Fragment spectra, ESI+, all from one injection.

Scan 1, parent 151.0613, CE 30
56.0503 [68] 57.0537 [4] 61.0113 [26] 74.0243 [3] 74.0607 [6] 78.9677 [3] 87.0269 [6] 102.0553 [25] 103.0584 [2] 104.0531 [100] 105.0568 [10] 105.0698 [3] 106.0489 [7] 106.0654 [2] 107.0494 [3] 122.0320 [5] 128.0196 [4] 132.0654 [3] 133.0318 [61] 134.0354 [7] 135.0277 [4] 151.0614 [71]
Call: Tentative composition C6H7N4O+. Much of the strong signal is not assigned to this ion. Eluted at 2.2 min.

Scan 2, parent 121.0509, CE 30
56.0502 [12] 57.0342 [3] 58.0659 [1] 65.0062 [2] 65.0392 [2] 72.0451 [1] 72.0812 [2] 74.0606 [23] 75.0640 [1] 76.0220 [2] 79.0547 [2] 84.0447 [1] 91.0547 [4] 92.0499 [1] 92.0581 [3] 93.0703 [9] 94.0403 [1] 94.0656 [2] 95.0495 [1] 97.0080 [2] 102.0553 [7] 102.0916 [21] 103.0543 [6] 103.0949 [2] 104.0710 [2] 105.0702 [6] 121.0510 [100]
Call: Low-mass fragments fit 91.0547 C7H7+, 79.0547 C6H7+. The spectrum may be mixed. Eluted at 2.2 min.

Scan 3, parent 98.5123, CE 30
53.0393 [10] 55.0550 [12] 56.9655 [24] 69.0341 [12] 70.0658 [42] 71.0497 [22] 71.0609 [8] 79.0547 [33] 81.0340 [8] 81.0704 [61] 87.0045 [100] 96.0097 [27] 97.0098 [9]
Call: Unknown. The spectrum may be mixed. Eluted at 2.2 min.

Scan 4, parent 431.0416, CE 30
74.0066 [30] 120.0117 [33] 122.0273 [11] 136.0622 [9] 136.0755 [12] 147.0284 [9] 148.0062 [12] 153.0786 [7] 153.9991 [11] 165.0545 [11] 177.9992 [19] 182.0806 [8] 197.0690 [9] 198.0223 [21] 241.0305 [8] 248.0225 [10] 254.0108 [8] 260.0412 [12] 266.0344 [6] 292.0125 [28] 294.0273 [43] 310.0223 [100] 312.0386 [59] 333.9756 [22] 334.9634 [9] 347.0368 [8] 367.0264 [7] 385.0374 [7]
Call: Low-mass fragments fit 136.0755 C8H10NO+, 136.0622 C5H6N5+. Eluted at 2.2 min.

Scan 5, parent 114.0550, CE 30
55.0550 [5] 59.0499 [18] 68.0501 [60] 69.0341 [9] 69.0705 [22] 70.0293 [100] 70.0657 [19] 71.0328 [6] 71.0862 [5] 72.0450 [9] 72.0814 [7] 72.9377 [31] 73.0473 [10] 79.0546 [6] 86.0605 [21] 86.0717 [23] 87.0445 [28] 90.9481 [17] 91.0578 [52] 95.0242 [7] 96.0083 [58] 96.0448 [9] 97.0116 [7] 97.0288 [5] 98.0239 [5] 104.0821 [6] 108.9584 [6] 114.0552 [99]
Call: C5H8NO2+; most likely C5H7NO2 as [M+H]+. No structure assigned. The spectrum may be mixed. Eluted at 2.2 min.
Peak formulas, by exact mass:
55.0550 = C4H7+
59.0499 = C3H7O+
68.0501 = C4H6N+
69.0341 = C4H5O+
70.0293 = C3H4NO+
70.0657 = C4H8N+
72.0450 = C3H6NO+
86.0605 = C4H8NO+
87.0445 = C4H7O2+
96.0448 = C5H6NO+
97.0288 = C5H5O2+
98.0239 = C4H4NO2+
114.0552 = C5H8NO2+ precursor

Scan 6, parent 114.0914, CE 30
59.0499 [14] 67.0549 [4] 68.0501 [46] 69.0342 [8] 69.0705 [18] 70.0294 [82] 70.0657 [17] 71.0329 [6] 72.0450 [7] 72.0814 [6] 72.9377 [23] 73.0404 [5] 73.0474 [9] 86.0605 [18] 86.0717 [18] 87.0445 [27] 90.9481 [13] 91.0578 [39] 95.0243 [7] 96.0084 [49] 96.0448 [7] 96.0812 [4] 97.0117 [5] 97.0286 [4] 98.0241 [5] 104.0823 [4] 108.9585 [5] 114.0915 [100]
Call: C6H12NO+; most likely C6H11NO as [M+H]+. No structure assigned. The spectrum may be mixed. Eluted at 2.2 min.
Chance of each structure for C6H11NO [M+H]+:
Caprolactam, OC1=NCCCCC1 (36%)
2-hydroxyhexanenitrile, CCCCC(O)C#N (4%)
not listed (60%)
Peak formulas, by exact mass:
59.0499 = C3H7O+
67.0549 = C5H7+
68.0501 = C4H6N+
69.0342 = C4H5O+
69.0705 = C5H9+
70.0294 = C3H4NO+
70.0657 = C4H8N+
72.0450 = C3H6NO+
72.0814 = C4H10N+
86.0605 = C4H8NO+
96.0812 = C6H10N+
114.0915 = C6H12NO+ precursor

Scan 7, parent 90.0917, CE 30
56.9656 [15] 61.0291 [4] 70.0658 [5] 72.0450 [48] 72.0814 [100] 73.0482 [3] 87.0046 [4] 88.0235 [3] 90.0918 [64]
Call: Precursor loses H2O to 72.0814. Low-mass fragments fit 72.0814 C4H10N+. The spectrum may be mixed. Eluted at 2.2 min.

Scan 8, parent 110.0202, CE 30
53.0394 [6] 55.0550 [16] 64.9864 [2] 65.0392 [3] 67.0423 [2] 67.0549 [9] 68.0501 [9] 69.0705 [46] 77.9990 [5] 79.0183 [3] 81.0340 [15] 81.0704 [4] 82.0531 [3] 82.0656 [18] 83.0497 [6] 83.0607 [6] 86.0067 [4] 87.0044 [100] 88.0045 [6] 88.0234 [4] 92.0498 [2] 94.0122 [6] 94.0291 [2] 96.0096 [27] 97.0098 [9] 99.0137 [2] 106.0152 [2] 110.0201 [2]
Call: No confident match or formula. Eluted at 2.2 min.

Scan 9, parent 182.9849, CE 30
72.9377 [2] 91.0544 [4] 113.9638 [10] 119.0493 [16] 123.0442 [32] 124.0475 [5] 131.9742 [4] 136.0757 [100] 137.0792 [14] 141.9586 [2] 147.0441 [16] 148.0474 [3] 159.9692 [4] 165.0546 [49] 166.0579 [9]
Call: Likely iron adduct ion: FeC5H7N2O2+. This scan alone may not settle the call. The spectrum may be mixed. Eluted at 2.2 min.

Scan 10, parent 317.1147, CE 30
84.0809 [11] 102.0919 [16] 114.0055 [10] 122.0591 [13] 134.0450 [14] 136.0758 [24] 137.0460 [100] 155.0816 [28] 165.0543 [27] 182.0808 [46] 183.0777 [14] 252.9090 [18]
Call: Low-mass fragments fit 155.0816 C7H11N2O2+, 137.0460 C5H5N4O+, 136.0758 C8H10NO+, 102.0919 C5H12NO+, 84.0809 C5H10N+. Eluted at 2.2 min.

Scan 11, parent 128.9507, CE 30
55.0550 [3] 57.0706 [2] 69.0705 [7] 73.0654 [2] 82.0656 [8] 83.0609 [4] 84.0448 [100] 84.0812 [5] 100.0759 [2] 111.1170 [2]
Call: No annotation. The spectrum may be mixed. Eluted at 2.2 min.

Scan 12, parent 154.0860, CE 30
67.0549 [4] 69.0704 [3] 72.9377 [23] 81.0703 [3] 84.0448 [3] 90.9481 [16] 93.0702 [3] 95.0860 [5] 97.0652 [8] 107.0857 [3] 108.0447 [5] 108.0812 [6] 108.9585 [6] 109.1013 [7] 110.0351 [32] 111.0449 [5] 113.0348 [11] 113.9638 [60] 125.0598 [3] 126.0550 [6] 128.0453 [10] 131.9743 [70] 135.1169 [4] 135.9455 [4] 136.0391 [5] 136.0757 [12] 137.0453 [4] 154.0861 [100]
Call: Tentative composition C8H12NO2+. The spectrum may be mixed. Eluted at 2.2 min.

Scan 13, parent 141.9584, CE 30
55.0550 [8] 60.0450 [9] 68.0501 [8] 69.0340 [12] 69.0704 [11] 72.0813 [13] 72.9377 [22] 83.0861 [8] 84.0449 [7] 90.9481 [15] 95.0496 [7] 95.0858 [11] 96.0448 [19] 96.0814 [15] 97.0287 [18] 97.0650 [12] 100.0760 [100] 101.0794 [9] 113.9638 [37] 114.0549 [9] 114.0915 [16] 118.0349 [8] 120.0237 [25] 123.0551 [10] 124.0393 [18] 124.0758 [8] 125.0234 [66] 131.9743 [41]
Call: Precursor loses CO to 113.9638. The spectrum may be mixed. Eluted at 2.3 min.

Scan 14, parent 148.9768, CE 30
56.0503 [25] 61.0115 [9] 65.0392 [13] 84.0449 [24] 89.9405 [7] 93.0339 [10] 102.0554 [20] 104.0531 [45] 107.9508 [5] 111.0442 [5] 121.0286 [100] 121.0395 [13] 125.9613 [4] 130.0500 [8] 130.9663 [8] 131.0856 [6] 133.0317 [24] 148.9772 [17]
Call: No annotation. The spectrum may be mixed. Eluted at 2.3 min.

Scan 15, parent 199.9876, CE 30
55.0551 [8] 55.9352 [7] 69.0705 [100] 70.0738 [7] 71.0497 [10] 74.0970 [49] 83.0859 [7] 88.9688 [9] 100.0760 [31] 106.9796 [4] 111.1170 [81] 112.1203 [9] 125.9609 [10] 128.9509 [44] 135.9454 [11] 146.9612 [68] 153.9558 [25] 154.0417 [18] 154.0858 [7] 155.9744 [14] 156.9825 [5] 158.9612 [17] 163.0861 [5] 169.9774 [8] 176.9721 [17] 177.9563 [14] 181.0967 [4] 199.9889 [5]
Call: Likely iron adduct ion: FeC5H8N2O3+. The spectrum may be mixed. Eluted at 2.3 min.

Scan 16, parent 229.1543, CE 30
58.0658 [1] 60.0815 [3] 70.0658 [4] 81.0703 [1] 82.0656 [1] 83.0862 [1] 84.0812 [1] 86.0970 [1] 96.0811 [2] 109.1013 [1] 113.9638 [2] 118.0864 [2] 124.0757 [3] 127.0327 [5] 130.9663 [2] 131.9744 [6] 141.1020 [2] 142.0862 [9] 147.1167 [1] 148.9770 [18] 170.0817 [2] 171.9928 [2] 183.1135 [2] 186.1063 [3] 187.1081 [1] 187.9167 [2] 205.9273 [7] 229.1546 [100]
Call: Tentative composition C11H21N2O3+. This scan alone may not settle the call. Eluted at 2.3 min.

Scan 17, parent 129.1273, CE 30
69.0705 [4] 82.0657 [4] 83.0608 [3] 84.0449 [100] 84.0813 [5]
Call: Tentative composition C8H17O+. This ion alone may not settle the call. Much of the strong signal is not assigned to this ion. The spectrum may be mixed. Eluted at 2.3 min.

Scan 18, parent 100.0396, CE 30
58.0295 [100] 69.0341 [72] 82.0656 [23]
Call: Tentative composition C4H6NO2+. The spectrum may be mixed. Eluted at 2.3 min.
Peak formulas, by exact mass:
58.0295 = C2H4NO+

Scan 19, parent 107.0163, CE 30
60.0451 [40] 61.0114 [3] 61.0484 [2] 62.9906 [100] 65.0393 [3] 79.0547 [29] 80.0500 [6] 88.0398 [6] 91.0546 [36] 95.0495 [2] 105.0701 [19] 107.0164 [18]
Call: Unknown. The spectrum may be mixed. Eluted at 2.3 min.

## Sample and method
Source: Mus musculus
Mass spectrometer: Thermo Q Exactive Orbitrap
Sample metadata: strain: C57BL/6; treatment: unilateral ischemia-reperfusion (UIR); time: day 21 after surgery; method: positive mode; material: kidney
Study: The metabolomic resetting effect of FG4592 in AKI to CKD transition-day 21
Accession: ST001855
